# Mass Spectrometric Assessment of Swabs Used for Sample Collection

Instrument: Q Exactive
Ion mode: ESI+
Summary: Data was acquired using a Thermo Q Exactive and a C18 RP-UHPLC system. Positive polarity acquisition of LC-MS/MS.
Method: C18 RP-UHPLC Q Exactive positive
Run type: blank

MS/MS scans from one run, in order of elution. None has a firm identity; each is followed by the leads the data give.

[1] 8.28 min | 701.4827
{57.071 / 12 <C4H9+>, 59.050 / 3 <C3H7O+>, 71.086 / 8 <C5H11+>, 85.101 / 10 <C6H13+>, 89.060 / 10 <C4H9O2+>, 125.000 / 9, 133.086 / 4 <C6H13O3+>, 169.026 / 3, 384.667 / 2, 419.225 / 4 <C18H36NaO9+>, 452.958 / 2, 544.579 / 2, 648.551 / 2, 701.483 / 100 <C36H70NaO11+ (precursor)>}
Result: Tentative composition C36H70NaO11+. Another ion of the same compound would help confirm this.

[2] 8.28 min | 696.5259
{69.070 / 4, 81.070 / 2, 83.086 / 3, 89.060 / 20 <C4H9O2+>, 95.086 / 3, 133.086 / 10 <C6H13O3+>, 177.113 / 3, 309.279 / 100 <C20H37O2+>, 310.282 / 11}
Result: [M+NH4]+ of C36H70O11; a weak lead is CCCCCCCCC=CCCCCCCCC(=O)OCCOCCOCCOCCOCCOCCOCCOCCOCCO or something close to it. Class: Fatty Acyls.
Chance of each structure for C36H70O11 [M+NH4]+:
- CCCCCCCCC=CCCCCCCCC(=O)OCCOCCOCCOCCOCCOCCOCCOCCOCCO (0.65)
- none of these (0.35)

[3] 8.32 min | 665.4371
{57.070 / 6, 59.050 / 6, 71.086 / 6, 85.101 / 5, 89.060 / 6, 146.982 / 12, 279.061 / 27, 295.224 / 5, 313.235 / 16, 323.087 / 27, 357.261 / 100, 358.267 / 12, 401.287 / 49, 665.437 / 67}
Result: By mass alone: 89.060 C4H9O2+, 71.086 C5H11+, 59.050 C3H7O+, 57.070 C4H9+. No confident formula. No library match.

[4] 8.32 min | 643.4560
{57.070 / 75 <C4H9+>, 71.086 / 96 <C5H11+>, 73.065 / 4, 83.086 / 13 <C6H11+>, 85.101 / 100 <C6H13+>, 89.060 / 41 <C4H9O2+>, 98.984 / 10 <H4O4P+>, 99.117 / 3, 125.000 / 27 <C2H6O4P+>, 133.086 / 23 <C6H13O3+>, 169.026 / 9 <C4H10O5P+>, 187.037 / 8 <C4H12O6P+>, 229.216 / 3, 447.348 / 3}
Result: Tentative composition C32H68O10P+.
Chance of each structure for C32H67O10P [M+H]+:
- bis[2-[2-(2-decoxyethoxy)ethoxy]ethyl] hydrogen phosphate, CCCCCCCCCCOCCOCCOCCOP(=O)(O)OCCOCCOCCOCCCCCCCCCC (0.44)
- none of these (0.56)

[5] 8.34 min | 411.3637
{57.070 / 16 <C4H9+>, 69.070 / 26 <C5H9+>, 81.070 / 44 <C6H9+>, 83.086 / 17 <C6H11+>, 95.086 / 27 <C7H11+>, 107.086 / 13 <C8H11+>, 109.101 / 16 <C8H13+>, 133.101 / 12 <C10H13+>, 135.117 / 14 <C10H15+>, 157.102 / 12 <C12H13+>, 173.096 / 22 <C12H13O+>, 175.112 / 21 <C12H15O+>, 191.107 / 49, 411.363 / 100 <C29H47O+ (precursor)>}
Result: Ion formula C29H47O+; adduct and structure open.

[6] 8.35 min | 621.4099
{57.034 / 10 <C3H5O+>, 57.070 / 10 <C4H9+>, 59.050 / 85 <C3H7O+>, 85.101 / 17 <C6H13+>, 87.044 / 24 <C4H7O2+>, 89.060 / 20 <C4H9O2+>, 117.091 / 10 <C6H13O2+>, 146.982 / 17 <C2H5NaO4P+>, 184.074 / 19 <C9H12O4+•>, 279.061 / 18 <C8H17NaO7P+>, 313.235 / 59 <C16H34NaO4+>, 357.262 / 100, 401.288 / 21 <C20H42NaO6+>, 621.414 / 85 <C30H63NaO9P+ (precursor)>}
Result: Tentative composition C30H63NaO9P+.

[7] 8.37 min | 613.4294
{57.070 / 22 <C4H9+>, 71.086 / 29 <C5H11+>, 73.065 / 3 <C4H9O+>, 85.101 / 21 <C6H13+>, 89.060 / 21, 95.086 / 4 <C7H11+>, 119.904 / 3, 125.000 / 14, 133.086 / 11, 152.887 / 3, 169.026 / 10, 175.882 / 3, 317.173 / 11, 613.430 / 100 <C32H62NaO9+ (precursor)>}
Result: Tentative composition C32H62NaO9+. Another ion of the same compound would help confirm this.

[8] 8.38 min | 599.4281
{57.070 / 77 <C4H9+>, 59.050 / 13 <C3H7O+>, 71.086 / 89 <C5H11+>, 73.065 / 7 <C4H9O+>, 83.086 / 13 <C6H11+>, 85.101 / 100 <C6H13+>, 89.060 / 48 <C4H9O2+>, 98.984 / 10 <H4O4P+>, 99.117 / 13 <C7H15+>, 117.091 / 8 <C6H13O2+>, 125.000 / 23 <C2H6O4P+>, 133.086 / 19 <C6H13O3+>, 169.026 / 12 <C4H10O5P+>, 231.063 / 8 <C6H16O7P+>}
Result: Likely formula C30H63O9P ([M+H]+, ion C30H64O9P+).

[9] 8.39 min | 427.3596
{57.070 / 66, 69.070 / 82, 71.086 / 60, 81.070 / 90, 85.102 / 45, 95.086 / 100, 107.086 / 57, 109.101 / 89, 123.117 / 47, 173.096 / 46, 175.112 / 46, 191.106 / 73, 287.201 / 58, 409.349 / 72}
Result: Losses from the precursor: H2O to 409.349. By mass alone: 123.117 C9H15+, 109.101 C8H13+, 107.086 C8H11+, 95.086 C7H11+, 85.102 C6H13+, 81.070 C6H9+, 71.086 C5H11+, 69.070 C5H9+, 57.070 C4H9+. Formula candidates: C26H51O2S+ 0.13. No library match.

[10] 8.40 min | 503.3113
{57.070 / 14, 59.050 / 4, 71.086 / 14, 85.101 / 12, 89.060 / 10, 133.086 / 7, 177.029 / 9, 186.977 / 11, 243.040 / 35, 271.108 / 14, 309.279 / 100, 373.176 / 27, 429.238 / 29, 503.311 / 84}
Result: Formula candidates: C28H43N2O6+ 0.52. If C28H43N2O6+: assigned ions: 429.238 C24H33N2O5+, 373.176 C20H25N2O5+, 309.279 C20H37O2+, 271.108 C15H15N2O3+, 243.040 C12H7N2O4+, 177.029 C8H5N2O3+, 85.101 C6H13+, 71.086 C5H11+, 57.070 C4H9+. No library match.

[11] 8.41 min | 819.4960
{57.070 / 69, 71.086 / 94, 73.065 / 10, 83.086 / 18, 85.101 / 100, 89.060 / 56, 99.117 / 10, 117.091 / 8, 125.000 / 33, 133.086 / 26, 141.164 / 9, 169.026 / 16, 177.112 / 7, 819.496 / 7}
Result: By mass alone: 141.164 C10H21+, 117.091 C6H13O2+, 99.117 C7H15+, 89.060 C4H9O2+, 85.101 C6H13+, 83.086 C6H11+, 73.065 C4H9O+, 71.086 C5H11+, 57.070 C4H9+. Possible markers: 89.060 (polyethylene glycol unit). No confident formula. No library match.

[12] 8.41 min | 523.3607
{57.070 / 7 <C4H9+>, 59.050 / 7 <C3H7O+>, 71.086 / 8 <C5H11+>, 81.070 / 2 <C6H9+>, 83.086 / 3 <C6H11+>, 85.101 / 3 <C6H13+>, 89.060 / 4, 95.086 / 2 <C7H11+>, 109.101 / 2 <C8H13+>, 211.095 / 43 <C9H16NaO4+>, 267.119 / 7 <C12H20NaO5+>, 313.274 / 13 <C19H37O3+>, 335.256 / 2 <C19H36NaO3+ (loss of C9H16O4)>, 523.361 / 100 <C28H52NaO7+ (precursor)>}
Result: Tentative composition C28H52NaO7+.

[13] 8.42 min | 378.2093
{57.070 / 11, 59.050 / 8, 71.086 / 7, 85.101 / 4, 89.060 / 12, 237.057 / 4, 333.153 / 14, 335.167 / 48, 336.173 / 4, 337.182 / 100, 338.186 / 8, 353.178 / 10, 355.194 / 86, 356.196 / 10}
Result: Losses from the precursor: C2H7N to 333.153. By mass alone: 89.060 C4H9O2+, 71.086 C5H11+, 59.050 C3H7O+, 57.070 C4H9+. No confident formula. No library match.

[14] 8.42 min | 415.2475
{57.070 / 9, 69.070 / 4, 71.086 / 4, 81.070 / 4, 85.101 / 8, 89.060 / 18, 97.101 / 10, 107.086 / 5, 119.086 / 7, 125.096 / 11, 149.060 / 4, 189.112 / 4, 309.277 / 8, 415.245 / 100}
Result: Formula candidates: C25H35O5+ 0.78. If C25H35O5+: fragments: 189.112 C9H17O4+, 149.060 C9H9O2+, 125.096 C8H13O+, 119.086 C9H11+, 107.086 C8H11+, 97.101 C7H13+, 85.101 C6H13+, 81.070 C6H9+, 71.086 C5H11+, 69.070 C5H9+, 57.070 C4H9+. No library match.

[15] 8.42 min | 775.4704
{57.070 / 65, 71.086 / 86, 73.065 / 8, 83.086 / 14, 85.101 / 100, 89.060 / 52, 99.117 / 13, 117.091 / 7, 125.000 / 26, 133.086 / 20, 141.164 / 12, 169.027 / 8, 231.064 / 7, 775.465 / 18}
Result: By mass alone: 141.164 C10H21+, 133.086 C6H13O3+, 117.091 C6H13O2+, 99.117 C7H15+, 89.060 C4H9O2+, 85.101 C6H13+, 83.086 C6H11+, 73.065 C4H9O+, 71.086 C5H11+, 57.070 C4H9+. Possible markers: 133.086 (polyethylene glycol unit), 89.060 (polyethylene glycol unit). No confident formula. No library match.

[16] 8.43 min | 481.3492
{57.070 / 11 <C4H9+>, 69.070 / 2 <C5H9+>, 71.086 / 15 <C5H11+>, 81.070 / 6 <C6H9+>, 85.101 / 11 <C6H13+>, 89.060 / 5, 95.086 / 9 <C7H11+>, 105.070 / 2 <C8H9+>, 109.101 / 2 <C8H13+>, 123.081 / 10 <C8H11O+>, 187.036 / 2, 187.096 / 2 <C9H15O4+>, 270.107 / 3, 481.352 / 100 <C28H49O6+ (precursor)>}
Result: Tentative composition C28H49O6+.

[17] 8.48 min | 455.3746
{55.055 / 63 <C4H7+>, 57.070 / 97 <C4H9+>, 71.049 / 73 <C4H7O+>, 71.086 / 82 <C5H11+>, 81.070 / 83 <C6H9+>, 83.086 / 68 <C6H11+>, 85.101 / 54 <C6H13+>, 95.086 / 75 <C7H11+>, 97.101 / 100 <C7H13+>, 125.096 / 86 <C8H13O+>, 151.075 / 62 <C9H11O2+>, 251.055 / 89, 269.066 / 66, 455.374 / 96 <C27H51O5+ (precursor)>}
Result: Tentative composition C27H51O5+.

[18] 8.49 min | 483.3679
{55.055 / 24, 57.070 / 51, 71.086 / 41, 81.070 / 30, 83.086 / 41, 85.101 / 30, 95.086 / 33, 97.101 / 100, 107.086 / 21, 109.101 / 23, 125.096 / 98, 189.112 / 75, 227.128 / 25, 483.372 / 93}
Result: Formula candidates: C28H51O6+ 0.89. If right, neutral C28H50O6, [M+H]+. If C28H51O6+: fragment formulas: 227.128 C12H19O4+, 189.112 C9H17O4+, 125.096 C8H13O+, 109.101 C8H13+, 107.086 C8H11+, 97.101 C7H13+, 95.086 C7H11+, 85.101 C6H13+, 83.086 C6H11+, 81.070 C6H9+, 71.086 C5H11+, 57.070 C4H9+, 55.055 C4H7+. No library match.

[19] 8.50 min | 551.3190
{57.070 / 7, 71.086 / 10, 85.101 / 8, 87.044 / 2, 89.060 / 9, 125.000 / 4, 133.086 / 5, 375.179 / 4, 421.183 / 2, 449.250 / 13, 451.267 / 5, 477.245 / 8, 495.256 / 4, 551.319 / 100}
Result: Losses from the precursor: C4H8 to 495.256. By mass alone: 89.060 C4H9O2+, 87.044 C4H7O2+, 85.101 C6H13+, 71.086 C5H11+, 57.070 C4H9+. Possible markers: 89.060 (polyethylene glycol unit). Formula candidates: C28H48NaO9+ 0.50. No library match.

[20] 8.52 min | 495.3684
{57.071 / 9 <C4H9+>, 59.050 / 3 <C3H7O+>, 71.086 / 11 <C5H11+>, 83.086 / 2 <C6H11+>, 85.101 / 7 <C6H13+>, 89.060 / 5, 93.070 / 2 <C7H9+>, 95.086 / 2 <C7H11+>, 109.101 / 2 <C8H13+>, 137.096 / 2 <C9H13O+>, 169.027 / 2, 225.148 / 2 <C13H21O3+>, 477.337 / 3, 495.365 / 100 <C29H51O6+ (precursor)>}
Result: Tentative composition C29H51O6+. This scan alone may not settle the call.

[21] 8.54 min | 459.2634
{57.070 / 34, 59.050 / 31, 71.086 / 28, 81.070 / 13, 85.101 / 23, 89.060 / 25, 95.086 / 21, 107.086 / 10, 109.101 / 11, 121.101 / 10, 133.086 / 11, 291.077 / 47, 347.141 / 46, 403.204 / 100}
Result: By mass alone: 121.101 C9H13+, 109.101 C8H13+, 107.086 C8H11+, 95.086 C7H11+, 89.060 C4H9O2+, 85.101 C6H13+, 81.070 C6H9+, 71.086 C5H11+, 59.050 C3H7O+, 57.070 C4H9+. Possible markers: 89.060 (polyethylene glycol unit). No confident formula. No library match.

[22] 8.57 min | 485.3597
{55.055 / 4 <C4H7+>, 57.070 / 26 <C4H9+>, 71.086 / 18 <C5H11+>, 85.101 / 9 <C6H13+>, 89.060 / 18, 133.086 / 8, 278.905 / 4, 485.361 / 100 <C29H50NaO4+ (precursor)>}
Result: Likely formula C29H50O4 ([M+Na]+, ion C29H50NaO4+). Another ion of the same compound would help confirm this.

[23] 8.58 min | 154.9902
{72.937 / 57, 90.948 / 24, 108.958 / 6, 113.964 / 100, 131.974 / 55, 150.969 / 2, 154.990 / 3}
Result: Reads as inorganic or metal-containing ion.

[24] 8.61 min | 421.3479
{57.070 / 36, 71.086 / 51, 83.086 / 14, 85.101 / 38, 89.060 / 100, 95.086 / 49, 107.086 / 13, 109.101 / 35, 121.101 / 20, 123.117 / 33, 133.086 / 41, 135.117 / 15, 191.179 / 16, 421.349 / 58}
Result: By mass alone: 135.117 C10H15+, 123.117 C9H15+, 121.101 C9H13+, 109.101 C8H13+, 107.086 C8H11+, 95.086 C7H11+, 89.060 C4H9O2+, 85.101 C6H13+, 83.086 C6H11+, 71.086 C5H11+, 57.070 C4H9+. Possible markers: 89.060 (polyethylene glycol unit). No confident formula. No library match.

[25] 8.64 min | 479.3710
{57.070 / 11 <C4H9+>, 67.055 / 3, 71.086 / 5 <C5H11+>, 81.070 / 3, 89.060 / 3, 223.131 / 100 <C11H20NaO3+>, 224.135 / 4, 331.764 / 3, 479.368 / 25 <C27H52NaO5+ (precursor)>}
Result: Likely formula C27H52O5 ([M+Na]+, ion C27H52NaO5+). This scan alone may not settle the call.

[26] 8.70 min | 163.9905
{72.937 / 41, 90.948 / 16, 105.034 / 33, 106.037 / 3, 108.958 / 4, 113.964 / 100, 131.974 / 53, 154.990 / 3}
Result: Reads as inorganic or metal-containing ion.

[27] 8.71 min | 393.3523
{57.070 / 22 <C4H9+>, 69.070 / 26 <C5H9+>, 71.086 / 21 <C5H11+>, 81.070 / 37 <C6H9+>, 83.086 / 31 <C6H11+>, 95.086 / 25 <C7H11+>, 109.101 / 21 <C8H13+>, 133.101 / 21 <C10H13+>, 145.101 / 22 <C11H13+>, 147.117 / 25 <C11H15+>, 157.102 / 47 <C12H13+>, 159.117 / 34 <C12H15+>, 253.195 / 10 <C19H25+ (loss of C10H20)>, 393.352 / 100 <C29H45+ (precursor)>}
Result: Tentative composition C29H45+.

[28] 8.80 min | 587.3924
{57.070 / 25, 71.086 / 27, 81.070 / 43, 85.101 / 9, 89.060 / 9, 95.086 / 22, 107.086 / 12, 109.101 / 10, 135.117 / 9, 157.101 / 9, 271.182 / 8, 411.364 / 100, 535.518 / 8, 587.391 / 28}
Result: Formula candidates: C35H55O7+ 0.69; C33H56NaO7+ 0.08. If C35H55O7+: fragments: 411.364 C29H47O+, 157.101 C12H13+, 135.117 C10H15+, 109.101 C8H13+, 107.086 C8H11+, 95.086 C7H11+, 85.101 C6H13+, 81.070 C6H9+, 71.086 C5H11+, 57.070 C4H9+. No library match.

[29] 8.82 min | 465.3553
{57.070 / 30 <C4H9+>, 59.050 / 64 <C3H7O+>, 71.086 / 38 <C5H11+>, 81.070 / 27 <C6H9+>, 85.101 / 32 <C6H13+>, 89.060 / 75, 111.080 / 54 <C7H11O+>, 121.101 / 15 <C9H13+>, 133.086 / 32, 149.096 / 31 <C10H13O+>, 163.112 / 26 <C11H15O+>, 191.107 / 15 <C12H15O2+>, 209.117 / 100 <C12H17O3+>, 465.357 / 41 <C28H49O5+ (precursor)>}
Result: Tentative composition C28H49O5+. This scan alone may not settle the call.
